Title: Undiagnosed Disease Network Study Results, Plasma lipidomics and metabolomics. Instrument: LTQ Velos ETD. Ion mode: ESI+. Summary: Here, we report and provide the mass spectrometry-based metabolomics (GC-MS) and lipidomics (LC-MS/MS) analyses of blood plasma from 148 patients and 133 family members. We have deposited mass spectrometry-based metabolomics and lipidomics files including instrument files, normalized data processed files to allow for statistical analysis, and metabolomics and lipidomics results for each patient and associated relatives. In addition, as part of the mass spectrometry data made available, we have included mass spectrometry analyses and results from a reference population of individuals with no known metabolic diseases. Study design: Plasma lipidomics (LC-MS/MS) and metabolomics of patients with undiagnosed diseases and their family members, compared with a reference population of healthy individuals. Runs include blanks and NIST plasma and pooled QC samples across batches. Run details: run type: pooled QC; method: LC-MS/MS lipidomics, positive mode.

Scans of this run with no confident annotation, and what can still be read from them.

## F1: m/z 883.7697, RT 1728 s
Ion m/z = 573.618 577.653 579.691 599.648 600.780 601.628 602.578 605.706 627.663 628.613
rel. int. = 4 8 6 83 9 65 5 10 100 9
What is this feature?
Ion formula C55H104NaO6+; adduct and structure open. Class: Glycerolipids. This scan alone may not settle the call. Confidence 0.97.
Peaks:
- 601.628: C42H81O+

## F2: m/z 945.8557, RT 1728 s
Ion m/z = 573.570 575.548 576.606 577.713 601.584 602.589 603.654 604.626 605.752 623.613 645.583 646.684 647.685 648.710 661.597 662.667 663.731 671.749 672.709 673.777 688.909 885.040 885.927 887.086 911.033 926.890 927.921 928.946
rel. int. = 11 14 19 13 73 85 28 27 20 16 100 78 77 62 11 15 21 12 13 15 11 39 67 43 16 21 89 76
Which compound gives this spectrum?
Tentative composition C59H113N2O6+. Another ion of the same compound would help confirm this.

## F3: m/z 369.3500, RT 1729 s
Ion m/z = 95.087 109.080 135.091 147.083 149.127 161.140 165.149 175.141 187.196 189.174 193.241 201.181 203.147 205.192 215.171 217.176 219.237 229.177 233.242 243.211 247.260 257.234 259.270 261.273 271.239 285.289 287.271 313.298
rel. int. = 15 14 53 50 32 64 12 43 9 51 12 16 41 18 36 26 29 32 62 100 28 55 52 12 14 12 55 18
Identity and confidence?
Tentative composition C27H45+. Much of the strong signal is not assigned to this ion.

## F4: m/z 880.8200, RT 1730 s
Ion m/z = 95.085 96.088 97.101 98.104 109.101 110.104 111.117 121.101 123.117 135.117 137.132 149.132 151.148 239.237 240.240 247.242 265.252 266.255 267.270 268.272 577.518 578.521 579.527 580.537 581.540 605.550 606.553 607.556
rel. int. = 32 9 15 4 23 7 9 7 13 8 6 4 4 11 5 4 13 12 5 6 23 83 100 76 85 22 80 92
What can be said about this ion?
Ion formula C55H108NO6+; adduct and structure open. The selected precursor is its M+2 isotope peak.

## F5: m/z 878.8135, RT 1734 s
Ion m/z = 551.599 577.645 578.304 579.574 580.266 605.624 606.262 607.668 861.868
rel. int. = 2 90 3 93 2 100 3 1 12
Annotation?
Ion formula C55H108NO6+; adduct and structure open. This scan alone may not settle the call.

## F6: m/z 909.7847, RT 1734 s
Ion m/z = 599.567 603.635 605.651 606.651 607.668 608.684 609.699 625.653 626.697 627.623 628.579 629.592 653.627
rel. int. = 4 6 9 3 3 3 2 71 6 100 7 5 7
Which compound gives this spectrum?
Ion formula C57H106NaO6+; adduct and structure open. This scan alone may not settle the call.

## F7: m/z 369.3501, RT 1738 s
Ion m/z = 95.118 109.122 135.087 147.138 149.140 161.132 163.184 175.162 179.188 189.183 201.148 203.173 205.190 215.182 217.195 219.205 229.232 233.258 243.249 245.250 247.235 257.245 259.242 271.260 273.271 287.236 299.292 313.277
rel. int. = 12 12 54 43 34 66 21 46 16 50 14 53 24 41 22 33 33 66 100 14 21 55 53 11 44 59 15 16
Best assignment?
Tentative composition C27H45+. This scan alone may not settle the call. Much of the strong signal is not assigned to this ion.

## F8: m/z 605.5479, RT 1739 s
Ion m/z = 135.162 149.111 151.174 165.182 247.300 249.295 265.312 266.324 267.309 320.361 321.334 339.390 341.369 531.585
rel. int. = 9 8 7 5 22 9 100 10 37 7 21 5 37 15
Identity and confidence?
Ion formula C39H73O4+; adduct and structure open. This scan alone may not settle the call.
